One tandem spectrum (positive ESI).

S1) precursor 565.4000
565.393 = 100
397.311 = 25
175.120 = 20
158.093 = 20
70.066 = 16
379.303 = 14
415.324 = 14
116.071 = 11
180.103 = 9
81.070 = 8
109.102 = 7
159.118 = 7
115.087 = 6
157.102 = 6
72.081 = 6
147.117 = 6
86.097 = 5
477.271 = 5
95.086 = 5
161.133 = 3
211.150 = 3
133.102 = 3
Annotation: [M+H]+ of C30H52N4O6; probably Arg-CA, CC(CCC(=O)NC(CCCNC(=N)N)C(=O)O)C1CCC2C3C(O)CC4CC(O)CCC4(C)C3CC(O)C12C or a near isomer. This scan alone may not settle the call. It comes off at 186 s.
Peak assignments: 70.066 C4H8N+ | 72.081 C4H10N+ | 81.070 C6H9+ | 86.097 C5H12N+ | 95.086 C7H11+ | 109.102 C8H13+ | 115.087 C5H11N2O+ | 116.071 C5H10NO2+ | 133.102 C10H13+ | 147.117 C11H15+ | 157.102 C12H13+ | 158.093 C6H12N3O2+ | 159.118 C12H15+ | 161.133 C12H17+ | 175.120 C6H15N4O2+ | 180.103 C10H14NO2+ | 397.311 C27H41O2+ (loss of C3H12N4O4) | 565.393 precursor

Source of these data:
Sample origin: Rattus norvegicus
MS platform: Q Exactive
Material: feces
Project: ONR RatStudy
Tags: Sleep Deprivation
